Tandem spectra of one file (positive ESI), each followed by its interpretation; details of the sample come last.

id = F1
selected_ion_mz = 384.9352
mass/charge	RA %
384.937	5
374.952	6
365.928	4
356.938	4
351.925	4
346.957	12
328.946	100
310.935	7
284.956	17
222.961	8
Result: Likely inorganic or metal-containing ion. Confidence 0.80. Retention 0.6 min.

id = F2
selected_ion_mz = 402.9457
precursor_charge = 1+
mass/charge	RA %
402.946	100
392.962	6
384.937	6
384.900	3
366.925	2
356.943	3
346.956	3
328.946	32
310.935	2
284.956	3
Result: Likely inorganic or metal-containing ion. Confidence 0.80. Retention 0.6 min.

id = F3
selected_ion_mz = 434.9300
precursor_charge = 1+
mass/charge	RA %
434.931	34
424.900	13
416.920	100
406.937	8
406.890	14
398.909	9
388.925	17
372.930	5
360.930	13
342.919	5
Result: Likely inorganic or metal-containing ion. Confidence 0.80. Retention 0.6 min.

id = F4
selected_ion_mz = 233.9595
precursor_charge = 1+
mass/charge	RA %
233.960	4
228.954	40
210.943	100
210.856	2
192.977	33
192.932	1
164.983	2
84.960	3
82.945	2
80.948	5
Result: Likely inorganic or metal-containing ion. Confidence 0.80. Retention 0.6 min.

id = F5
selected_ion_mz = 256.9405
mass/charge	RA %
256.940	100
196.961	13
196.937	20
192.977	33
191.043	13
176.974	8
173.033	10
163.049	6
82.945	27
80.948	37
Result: Likely inorganic or metal-containing ion. Confidence 0.65. Retention 0.7 min.

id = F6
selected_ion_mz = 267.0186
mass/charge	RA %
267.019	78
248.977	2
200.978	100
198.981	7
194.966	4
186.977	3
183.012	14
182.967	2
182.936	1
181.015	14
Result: Likely inorganic or metal-containing ion. Confidence 0.65. Retention 0.7 min.

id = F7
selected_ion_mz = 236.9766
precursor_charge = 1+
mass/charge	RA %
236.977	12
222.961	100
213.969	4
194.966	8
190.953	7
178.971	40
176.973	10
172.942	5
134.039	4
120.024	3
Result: Likely inorganic or metal-containing ion. Confidence 0.80. Retention 0.7 min.

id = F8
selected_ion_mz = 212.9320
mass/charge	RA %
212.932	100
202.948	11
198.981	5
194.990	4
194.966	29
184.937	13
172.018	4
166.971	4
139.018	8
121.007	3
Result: Likely inorganic or metal-containing ion. Confidence 0.80. Retention 0.8 min.

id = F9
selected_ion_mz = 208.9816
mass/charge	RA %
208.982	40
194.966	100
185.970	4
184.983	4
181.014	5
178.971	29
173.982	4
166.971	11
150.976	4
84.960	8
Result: Likely inorganic or metal-containing ion. Confidence 0.80. Retention 0.8 min.

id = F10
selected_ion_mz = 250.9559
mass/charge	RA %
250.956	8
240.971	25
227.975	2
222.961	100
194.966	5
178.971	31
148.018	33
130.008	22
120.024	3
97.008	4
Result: Likely inorganic or metal-containing ion. This scan alone may not settle the call. Confidence 0.78. Retention 0.8 min.

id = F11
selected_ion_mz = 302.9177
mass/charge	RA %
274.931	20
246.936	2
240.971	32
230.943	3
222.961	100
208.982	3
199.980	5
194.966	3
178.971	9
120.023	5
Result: Likely inorganic or metal-containing ion. Confidence 0.65. Retention 0.8 min.

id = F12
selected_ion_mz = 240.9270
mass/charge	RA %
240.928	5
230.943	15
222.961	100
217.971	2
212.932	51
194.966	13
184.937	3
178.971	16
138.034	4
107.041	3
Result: Likely inorganic or metal-containing ion. Confidence 0.80. Retention 0.8 min.

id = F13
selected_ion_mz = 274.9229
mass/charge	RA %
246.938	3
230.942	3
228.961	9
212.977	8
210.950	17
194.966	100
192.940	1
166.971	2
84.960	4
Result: Likely inorganic or metal-containing ion. Confidence 0.65. Retention 0.9 min.

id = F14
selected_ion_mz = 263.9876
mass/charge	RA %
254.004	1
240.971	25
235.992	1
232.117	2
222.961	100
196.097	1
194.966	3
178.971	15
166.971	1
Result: Likely inorganic or metal-containing ion. Confidence 0.80. Retention 1.0 min.

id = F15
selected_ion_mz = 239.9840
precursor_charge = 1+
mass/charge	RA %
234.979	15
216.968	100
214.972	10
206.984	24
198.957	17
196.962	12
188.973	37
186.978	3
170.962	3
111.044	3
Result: Likely inorganic or metal-containing ion. Confidence 0.80. Retention 1.1 min.

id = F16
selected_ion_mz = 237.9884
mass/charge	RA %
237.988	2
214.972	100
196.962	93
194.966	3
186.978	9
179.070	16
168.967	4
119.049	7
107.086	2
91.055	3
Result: Likely inorganic or metal-containing ion. Confidence 0.80. Retention 1.1 min.

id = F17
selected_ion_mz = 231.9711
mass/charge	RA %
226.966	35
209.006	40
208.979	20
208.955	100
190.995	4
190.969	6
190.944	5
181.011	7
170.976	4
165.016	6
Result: Likely inorganic or metal-containing ion. Confidence 0.80. Retention 1.1 min.

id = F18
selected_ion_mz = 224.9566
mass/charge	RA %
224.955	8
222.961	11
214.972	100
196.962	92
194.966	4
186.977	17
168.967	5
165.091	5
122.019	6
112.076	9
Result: Likely inorganic or metal-containing ion. Confidence 0.80. Retention 1.4 min.

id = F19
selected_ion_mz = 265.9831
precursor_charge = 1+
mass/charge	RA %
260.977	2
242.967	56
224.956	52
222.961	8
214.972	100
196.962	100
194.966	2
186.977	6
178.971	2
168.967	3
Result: Likely inorganic or metal-containing ion. Confidence 0.80. Retention 1.4 min.

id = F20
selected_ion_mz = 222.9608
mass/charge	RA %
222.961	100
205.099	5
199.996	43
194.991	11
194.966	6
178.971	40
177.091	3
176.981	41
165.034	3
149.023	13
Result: Likely inorganic or metal-containing ion. Confidence 0.80. Retention 1.7 min.

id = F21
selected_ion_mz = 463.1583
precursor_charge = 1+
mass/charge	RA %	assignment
463.158	100	C21H28NaO10+ (precursor)
445.194	11
431.125	7
427.175	6
399.183	7
339.159	8
325.144	6	C20H21O4+
311.128	6	C19H19O4+
265.122	7	C18H17O2+
197.096	6	C14H13O+
Result: Tentative composition C21H28NaO10+. This ion alone may not settle the call. Confidence 0.71. Retention 6.1 min.

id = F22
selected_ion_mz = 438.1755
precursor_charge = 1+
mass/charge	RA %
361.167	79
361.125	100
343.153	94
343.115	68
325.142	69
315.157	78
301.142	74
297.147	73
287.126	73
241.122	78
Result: Tentative composition C21H28NO9+. Retention 6.3 min.

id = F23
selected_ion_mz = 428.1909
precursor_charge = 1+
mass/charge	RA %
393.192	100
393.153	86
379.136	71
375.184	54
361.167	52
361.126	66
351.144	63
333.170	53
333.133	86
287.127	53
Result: C20H30NO9+; most likely C20H26O9 as [M+NH4]+. No structure assigned. Retention 6.9 min.

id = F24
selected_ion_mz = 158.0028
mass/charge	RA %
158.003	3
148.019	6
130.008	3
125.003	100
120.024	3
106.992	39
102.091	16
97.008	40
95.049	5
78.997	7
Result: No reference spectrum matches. No formula scored well. Retention 8.7 min.

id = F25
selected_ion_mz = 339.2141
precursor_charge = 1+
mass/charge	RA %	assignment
339.214	100	C17H32NaO5+ (precursor)
279.196	10	C17H27O3+
159.117	5	C12H15+
145.101	5	C11H13+
131.086	5	C10H11+
121.101	5	C9H13+
109.101	4	C8H13+
107.086	5	C8H11+
95.086	5	C7H11+
93.070	4	C7H9+
Result: Tentative composition C17H32NaO5+. This ion alone may not settle the call. Confidence 0.89. Retention 10.3 min.

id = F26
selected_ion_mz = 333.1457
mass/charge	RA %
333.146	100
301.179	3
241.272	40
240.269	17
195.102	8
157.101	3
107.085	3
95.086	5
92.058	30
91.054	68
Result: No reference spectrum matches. No formula scored well. By mass alone: 95.086 C7H11+, 91.054 C7H7+. Retention 10.6 min.

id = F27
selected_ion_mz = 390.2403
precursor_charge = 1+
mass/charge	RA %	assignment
373.214	8	C20H34ClO4+
311.178	8	C18H28ClO2+
267.151	35
261.089	100	C12H18ClO4+
199.052	12	C10H12ClO2+
173.036	7	C8H10ClO2+
155.026	56	C8H8ClO+
133.086	21
95.085	6	C7H11+
89.060	47
Result: Tentative composition C20H37ClNO4+. Confidence 0.58. Retention 10.6 min.
Possible structures for C20H33ClO4 [M+NH4]+ (probability): CC(C)(C)CC(C)(C)c1ccc(OCCOCCOCCO)c(Cl)c1 (in silico) (0.15); other (0.85)

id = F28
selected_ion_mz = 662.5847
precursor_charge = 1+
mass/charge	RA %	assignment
161.133	48	C12H17+
149.133	54	C11H17+
135.117	51	C10H15+
121.101	89	C9H13+
109.101	63	C8H13+
107.086	68	C8H11+
105.070	68	C8H9+
95.085	81	C7H11+
93.070	76	C7H9+
81.070	100	C6H9+
Result: Tentative composition C45H76NO2+. Confidence 0.59. Retention 10.8 min.

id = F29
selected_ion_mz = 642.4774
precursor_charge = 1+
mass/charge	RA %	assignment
642.485	6	C32H68NO11+ (precursor)
552.449	6
426.100	5
418.455	5
310.016	5
255.232	100	C16H31O2+
175.148	6	C13H19+
133.086	7	C6H13O3+
95.085	10	C7H11+
89.060	11	C4H9O2+
Result: [M+NH4]+ of C32H64O11; a weak lead is CCCCCCCCCCCCCC(=O)OCCOCCOCCOCCOCCOCCOCCOCCOCCO or something close to it. Likely class: Fatty Acyls. Confidence 0.69. Retention 11.0 min.
Possible structures for C32H64O11 [M+NH4]+ (probability): CCCCCCCCCCCCCC(=O)OCCOCCOCCOCCOCCOCCOCCOCCOCCO (0.69); other (0.31)

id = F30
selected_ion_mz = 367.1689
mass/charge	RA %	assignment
367.170	94	C26H23O2+ (precursor)
352.146	45	C25H20O2+•
337.121	13
334.135	11	C25H18O+•
289.122	100	C20H17O2+
274.099	30	C19H14O2+•
261.127	16	C19H17O+
109.101	13	C8H13+
95.086	15	C7H11+
81.070	12	C6H9+
Result: C26H23O2+; most likely C26H22O2 as [M+H]+. No structure assigned. Confidence 0.72. Retention 11.1 min.

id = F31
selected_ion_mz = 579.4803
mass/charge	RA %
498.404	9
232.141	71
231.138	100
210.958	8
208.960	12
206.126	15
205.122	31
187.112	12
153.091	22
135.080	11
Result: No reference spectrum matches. No formula scored well. By mass alone: 153.091 C9H13O2+, 135.080 C9H11O+. Retention 11.1 min.

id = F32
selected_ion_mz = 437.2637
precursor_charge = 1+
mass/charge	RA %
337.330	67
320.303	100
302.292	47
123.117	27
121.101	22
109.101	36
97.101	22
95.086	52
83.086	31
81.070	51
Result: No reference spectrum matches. No formula scored well. By mass alone: 123.117 C9H15+, 121.101 C9H13+, 109.101 C8H13+, 97.101 C7H13+, 95.086 C7H11+, 83.086 C6H11+, 81.070 C6H9+. Retention 11.2 min.

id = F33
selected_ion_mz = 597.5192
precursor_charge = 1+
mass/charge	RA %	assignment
354.336	11	C22H44NO2+
336.327	13	C22H42NO+
319.300	15	C22H39O+
244.190	10	C13H26NO3+
226.180	100	C13H24NO2+
180.175	12	C12H22N+
97.101	16	C7H13+
95.085	14	C7H11+
83.086	13	C6H11+
81.070	12	C6H9+
Result: Tentative composition C35H69N2O5+. Confidence 0.86. Retention 11.3 min.

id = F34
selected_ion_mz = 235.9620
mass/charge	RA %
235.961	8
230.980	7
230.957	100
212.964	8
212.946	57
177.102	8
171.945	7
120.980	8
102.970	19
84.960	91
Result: Likely inorganic or metal-containing ion. Confidence 0.80. Retention 13.1 min.

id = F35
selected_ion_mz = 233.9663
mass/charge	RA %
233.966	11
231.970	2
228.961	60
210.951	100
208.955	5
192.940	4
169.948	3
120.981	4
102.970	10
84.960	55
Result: Likely inorganic or metal-containing ion. Confidence 0.80. Retention 13.2 min.

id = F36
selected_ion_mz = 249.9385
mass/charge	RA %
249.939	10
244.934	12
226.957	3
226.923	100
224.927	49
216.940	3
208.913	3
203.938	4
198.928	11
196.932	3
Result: Likely inorganic or metal-containing ion. Confidence 0.80. Retention 13.2 min.

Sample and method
Source given for the study: environmental samples
Acquired on: Q Exactive
Run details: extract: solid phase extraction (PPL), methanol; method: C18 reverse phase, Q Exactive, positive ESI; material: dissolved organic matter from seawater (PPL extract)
Dataset: Lab ETNP 2017 and 2018
Tags: DOM, marine metabolomes
